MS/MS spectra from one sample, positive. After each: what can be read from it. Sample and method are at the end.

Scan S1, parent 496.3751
104.1067 | 0.031 (C5H14NO+)
149.0230 | 0.157
167.0332 | 0.030
184.0723 | 0.306 (C5H15NO4P+)
279.1587 | 0.052
283.1744 | 0.058
313.2715 | 0.033
355.3580 | 0.060 (C23H47O2+)
391.2843 | 0.410
414.2716 | 0.196
436.3423 | 0.447
453.3341 | 0.192 (C23H50O6P+ (C2H5N lost))
461.3608 | 0.028
478.3238 | 0.049
478.3647 | 0.164 (C25H53NO5P+ (H2O lost))
478.3959 | 0.071
479.3911 | 0.042
496.3737 | 1.000 (precursor)
Result: Ion formula C25H55NO6P+; adduct and structure open. A better scan would help confirm this. Confidence 0.95. Retention 237 s.

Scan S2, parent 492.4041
60.0813 | 0.033
102.1274 | 1.000 (C6H16N+)
149.0242 | 0.072 (C8H5O3+)
195.1225 | 0.048
251.0462 | 0.072
307.1034 | 0.063
363.1731 | 0.193
394.2324 | 0.043
394.3027 | 0.038
394.3784 | 0.096
419.2322 | 0.116
475.2957 | 0.241
492.4030 | 0.324 (precursor)
Result: Tentative composition C30H54NO4+. A better scan would help confirm this. Confidence 0.74. Retention 235 s.

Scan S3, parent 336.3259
55.0560 | 0.029
67.0556 | 0.032
69.0707 | 0.042 (C5H9+)
81.0704 | 0.059 (C6H9+)
83.0855 | 0.031 (C6H11+)
95.0858 | 0.041 (C7H11+)
97.1010 | 0.026 (C7H13+)
109.1017 | 0.034 (C8H13+)
123.1165 | 0.043 (C9H15+)
133.0997 | 0.028
135.1155 | 0.044
137.1309 | 0.029
147.1160 | 0.027 (C11H15+)
254.2472 | 0.027 (C16H32NO+ (C6H10 lost))
301.2880 | 0.124 (C22H37+ (H2O + NH3 lost))
310.3095 | 0.122 (C20H40NO+ (C2H2 lost))
319.2989 | 0.509 (C22H39O+ (NH3 lost))
336.3259 | 1.000 (precursor)
Result: C22H42NO+; most likely C22H41NO as [M+H]+. No structure assigned. Confidence 0.83. Retention 234 s.

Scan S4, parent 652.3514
219.1722 | 0.033
467.1345 | 0.047
523.2000 | 0.116 (C26H37O7P2+)
579.2618 | 0.181 (C30H45O7P2+ (C4H11N lost))
635.3242 | 1.000 (C34H53O7P2+ (NH3 lost))
652.3568 | 0.112 (precursor)
Result: Tentative composition C34H56NO7P2+. Confidence 0.57. Retention 227 s.

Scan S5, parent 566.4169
184.0727 | 0.195 (C5H15NO4P+)
538.4225 | 0.957 (C28H61NO6P+ (CO lost))
548.4048 | 0.070 (C29H59NO6P+ (H2O lost))
566.4185 | 1.000 (precursor)
Result: Probably LPC 21:0, C29H60NO7P, as [M+H]+. Confidence 0.71. Retention 230 s.

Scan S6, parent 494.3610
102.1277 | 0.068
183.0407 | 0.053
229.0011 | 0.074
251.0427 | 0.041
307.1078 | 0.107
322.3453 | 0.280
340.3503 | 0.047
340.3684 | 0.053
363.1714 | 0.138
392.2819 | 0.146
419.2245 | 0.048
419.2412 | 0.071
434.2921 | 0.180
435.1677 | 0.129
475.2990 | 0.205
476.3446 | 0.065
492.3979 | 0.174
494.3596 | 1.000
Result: Ion formula C25H53NO6P+; adduct and structure open. A better scan would help confirm this. Retention 235 s.

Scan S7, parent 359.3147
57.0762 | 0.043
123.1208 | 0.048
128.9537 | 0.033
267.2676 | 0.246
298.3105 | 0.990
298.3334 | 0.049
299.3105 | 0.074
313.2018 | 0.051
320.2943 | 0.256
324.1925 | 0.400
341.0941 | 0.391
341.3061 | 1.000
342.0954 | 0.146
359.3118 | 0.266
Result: A weak lead: MG 18:0, C21H42O4, [M+H]+. Retention 224 s.

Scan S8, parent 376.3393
57.0720 | 0.048
71.0876 | 0.034
267.2677 | 0.270 (C18H35O+)
285.2756 | 0.051
298.3122 | 0.062 (C19H40NO+ (C2H6O3 lost))
340.2191 | 0.031
341.3051 | 1.000 (C21H41O3+ (H2O + NH3 lost))
359.3154 | 0.621 (C21H43O4+ (NH3 lost))
376.3440 | 0.101 (precursor)
Result: Tentative composition C21H46NO4+. Another ion of the same compound would help confirm this. Confidence 0.58. Retention 224 s.

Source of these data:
Source: Mus musculus
Study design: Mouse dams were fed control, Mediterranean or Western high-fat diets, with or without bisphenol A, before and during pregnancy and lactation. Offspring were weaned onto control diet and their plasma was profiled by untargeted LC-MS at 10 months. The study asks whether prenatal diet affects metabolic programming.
Treatment: maternal Mediterranean diet plus BPA
Material: plasma
Time: 10 months
Title: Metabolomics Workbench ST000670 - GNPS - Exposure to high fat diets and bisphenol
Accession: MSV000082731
